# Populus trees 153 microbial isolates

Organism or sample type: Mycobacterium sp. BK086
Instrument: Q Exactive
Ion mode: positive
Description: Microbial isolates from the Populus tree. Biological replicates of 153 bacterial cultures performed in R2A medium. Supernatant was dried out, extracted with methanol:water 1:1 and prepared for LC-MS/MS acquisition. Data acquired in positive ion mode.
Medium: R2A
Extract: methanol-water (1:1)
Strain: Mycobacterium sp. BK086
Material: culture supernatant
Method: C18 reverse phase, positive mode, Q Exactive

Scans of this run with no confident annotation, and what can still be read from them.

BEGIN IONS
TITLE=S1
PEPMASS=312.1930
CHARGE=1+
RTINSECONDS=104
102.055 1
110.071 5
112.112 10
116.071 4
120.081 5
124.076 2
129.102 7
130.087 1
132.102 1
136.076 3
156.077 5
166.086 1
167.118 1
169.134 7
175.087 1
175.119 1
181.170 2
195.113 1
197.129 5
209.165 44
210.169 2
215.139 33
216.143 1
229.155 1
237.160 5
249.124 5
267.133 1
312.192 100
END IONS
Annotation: Ion C15H26N3O4+, likely [M+H]+ of C15H25N3O4; structure open.
Assigned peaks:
  m/z 110.071 C5H8N3+
  m/z 112.112 C7H14N+
  m/z 116.071 C5H10NO2+
  m/z 136.076 C8H10NO+
  m/z 156.077 C6H10N3O2+
  m/z 169.134 C9H17N2O+
  m/z 181.170 C11H21N2+
  m/z 197.129 C10H17N2O2+
  m/z 209.165 C12H21N2O+
  m/z 215.139 C10H19N2O3+ loss of C5H7NO
  m/z 237.160 C13H21N2O2+ loss of C2H5NO2
  m/z 249.124 C13H17N2O3+ loss of C2H9NO
  m/z 312.192 precursor

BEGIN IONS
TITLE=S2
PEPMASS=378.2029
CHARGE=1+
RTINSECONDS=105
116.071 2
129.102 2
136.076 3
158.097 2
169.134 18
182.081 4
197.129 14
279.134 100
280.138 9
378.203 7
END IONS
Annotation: Tentatively Val-Pro-Tyr, CC(C)C(N)C(=O)N1CCCC1C(=O)NC(Cc1ccc(O)cc1)C(=O)O or a related isomer (C19H27N3O5, [M+H]+). Likely class: Carboxylic acids and derivatives.
Chance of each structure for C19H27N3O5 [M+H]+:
  65% Val-Pro-Tyr, CC(C)C(N)C(=O)N1CCCC1C(=O)NC(Cc1ccc(O)cc1)C(=O)O
  35% not listed
Assigned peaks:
  m/z 169.134 C9H17N2O+
  m/z 197.129 C10H17N2O2+
  m/z 279.134 C14H19N2O4+ loss of C5H9NO
  m/z 378.203 precursor

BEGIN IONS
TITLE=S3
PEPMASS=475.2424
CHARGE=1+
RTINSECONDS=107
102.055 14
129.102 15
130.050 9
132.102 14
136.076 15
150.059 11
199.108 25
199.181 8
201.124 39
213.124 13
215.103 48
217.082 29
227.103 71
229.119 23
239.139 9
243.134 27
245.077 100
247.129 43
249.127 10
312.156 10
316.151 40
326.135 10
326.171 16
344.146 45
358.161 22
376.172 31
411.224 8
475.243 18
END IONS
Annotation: Ion formula probably C20H35N4O9+. This scan alone may not settle the call.
Assigned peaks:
  m/z 102.055 C4H8NO2+
  m/z 130.050 C5H8NO3+
  m/z 132.102 C6H14NO2+
  m/z 136.076 C8H10NO+
  m/z 199.108 C9H15N2O3+
  m/z 199.181 C11H23N2O+
  m/z 201.124 C9H17N2O3+
  m/z 213.124 C10H17N2O3+
  m/z 215.103 C9H15N2O4+
  m/z 217.082 C8H13N2O5+
  m/z 227.103 C10H15N2O4+
  m/z 229.119 C10H17N2O4+
  m/z 239.139 C12H19N2O3+
  m/z 243.134 C11H19N2O4+
  m/z 245.077 C9H13N2O6+
  m/z 247.129 C10H19N2O5+
  m/z 249.127 C18H17O+
  m/z 312.156 C14H22N3O5+
  m/z 316.151 C13H22N3O6+
  m/z 326.135 C14H20N3O6+
  m/z 326.171 C15H24N3O5+
  m/z 344.146 C14H22N3O7+
  m/z 358.161 C15H24N3O7+
  m/z 376.172 C15H26N3O8+ loss of C5H9NO
  m/z 411.224 C19H31N4O6+ loss of CH2O2 + H2O
  m/z 475.243 precursor

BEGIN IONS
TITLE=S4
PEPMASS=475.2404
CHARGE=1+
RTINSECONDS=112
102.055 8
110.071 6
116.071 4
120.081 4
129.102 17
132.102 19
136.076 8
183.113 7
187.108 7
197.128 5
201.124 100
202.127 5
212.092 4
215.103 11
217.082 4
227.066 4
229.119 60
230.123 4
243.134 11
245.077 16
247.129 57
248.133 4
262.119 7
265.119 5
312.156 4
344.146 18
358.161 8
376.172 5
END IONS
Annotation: Ion C20H35N4O9+, likely [M+H]+ of C20H34N4O9; structure open. This scan alone may not settle the call.
Assigned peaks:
  m/z 102.055 C4H8NO2+
  m/z 110.071 C5H8N3+
  m/z 116.071 C5H10NO2+
  m/z 132.102 C6H14NO2+
  m/z 136.076 C8H10NO+
  m/z 183.113 C9H15N2O2+
  m/z 187.108 C8H15N2O3+
  m/z 197.128 C10H17N2O2+
  m/z 201.124 C9H17N2O3+
  m/z 215.103 C9H15N2O4+
  m/z 217.082 C8H13N2O5+
  m/z 227.066 C9H11N2O5+
  m/z 229.119 C10H17N2O4+
  m/z 243.134 C11H19N2O4+
  m/z 245.077 C9H13N2O6+
  m/z 247.129 C10H19N2O5+
  m/z 265.119 C13H17N2O4+
  m/z 344.146 C14H22N3O7+
  m/z 358.161 C15H24N3O7+
  m/z 376.172 C15H26N3O8+ loss of C5H9NO

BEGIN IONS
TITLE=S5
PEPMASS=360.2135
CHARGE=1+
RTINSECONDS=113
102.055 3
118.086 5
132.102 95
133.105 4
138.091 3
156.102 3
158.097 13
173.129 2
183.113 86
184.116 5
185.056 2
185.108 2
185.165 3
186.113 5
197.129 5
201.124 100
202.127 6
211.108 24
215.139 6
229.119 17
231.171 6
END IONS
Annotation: Tentatively Glu-Val-Leu, CC(C)CC(NC(=O)C(NC(=O)C(N)CCC(=O)O)C(C)C)C(=O)O or a related isomer (C16H29N3O6, [M+H]+).
Assigned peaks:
  m/z 118.086 C5H12NO2+
  m/z 132.102 C6H14NO2+
  m/z 158.097 C11H12N+
  m/z 183.113 C9H15N2O2+
  m/z 186.113 C9H16NO3+
  m/z 197.129 C10H17N2O2+
  m/z 201.124 C9H17N2O3+
  m/z 211.108 C10H15N2O3+
  m/z 215.139 C10H19N2O3+
  m/z 229.119 C10H17N2O4+
  m/z 231.171 C11H23N2O3+

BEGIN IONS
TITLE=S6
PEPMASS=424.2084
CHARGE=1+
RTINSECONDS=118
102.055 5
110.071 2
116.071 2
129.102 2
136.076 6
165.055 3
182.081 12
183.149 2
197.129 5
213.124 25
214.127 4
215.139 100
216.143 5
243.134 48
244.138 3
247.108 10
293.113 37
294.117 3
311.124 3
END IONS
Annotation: Tentatively Ile-Tyr-Glu, CCC(C)C(N)C(=O)NC(Cc1ccc(O)cc1)C(=O)NC(CCC(=O)O)C(=O)O or a related isomer (C20H29N3O7, [M+H]+).
Assigned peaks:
  m/z 102.055 C4H8NO2+
  m/z 136.076 C8H10NO+
  m/z 182.081 C9H12NO3+
  m/z 197.129 C10H17N2O2+
  m/z 213.124 C10H17N2O3+
  m/z 215.139 C10H19N2O3+
  m/z 243.134 C11H19N2O4+
  m/z 247.108 C13H15N2O3+
  m/z 293.113 C14H17N2O5+

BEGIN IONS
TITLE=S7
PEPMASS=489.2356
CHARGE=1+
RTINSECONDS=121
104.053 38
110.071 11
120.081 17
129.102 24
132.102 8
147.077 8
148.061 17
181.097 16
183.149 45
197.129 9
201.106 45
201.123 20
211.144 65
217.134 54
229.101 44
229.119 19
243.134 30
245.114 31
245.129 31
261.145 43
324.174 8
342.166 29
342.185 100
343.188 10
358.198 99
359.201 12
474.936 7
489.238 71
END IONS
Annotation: Ion formula probably C21H37N4O7S+.
Assigned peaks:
  m/z 104.053 C4H10NS+
  m/z 110.071 C5H8N3+
  m/z 132.102 C6H14NO2+
  m/z 147.077 C5H11N2O3+
  m/z 148.061 C5H10NO4+
  m/z 181.097 C9H13N2O2+
  m/z 183.149 C10H19N2O+
  m/z 197.129 C10H17N2O2+
  m/z 201.106 C9H17N2OS+
  m/z 201.123 C9H17N2O3+
  m/z 211.144 C11H19N2O2+
  m/z 217.134 C13H17N2O+
  m/z 229.119 C10H17N2O4+
  m/z 243.134 C11H19N2O4+
  m/z 245.114 C10H17N2O5+
  m/z 245.129 C14H17N2O2+
  m/z 261.145 C11H21N2O5+
  m/z 324.174 C16H26N3O2S+
  m/z 342.166 C15H24N3O6+
  m/z 342.185 C16H28N3O3S+
  m/z 358.198 C16H28N3O6+
  m/z 489.238 precursor

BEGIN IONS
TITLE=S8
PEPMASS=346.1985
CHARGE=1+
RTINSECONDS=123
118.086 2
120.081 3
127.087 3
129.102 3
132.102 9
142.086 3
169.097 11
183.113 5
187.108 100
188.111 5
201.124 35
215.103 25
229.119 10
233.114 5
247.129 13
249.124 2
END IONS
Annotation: Tentatively Ile-Asp-Val, CCC(C)C(N)C(=O)NC(CC(=O)O)C(=O)NC(C(=O)O)C(C)C or a related isomer (C15H27N3O6, [M+H]+).
Assigned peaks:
  m/z 132.102 C6H14NO2+
  m/z 169.097 C8H13N2O2+
  m/z 183.113 C9H15N2O2+
  m/z 187.108 C8H15N2O3+
  m/z 201.124 C9H17N2O3+
  m/z 215.103 C9H15N2O4+
  m/z 229.119 C10H17N2O4+
  m/z 233.114 C9H17N2O5+
  m/z 247.129 C10H19N2O5+ loss of C5H9NO
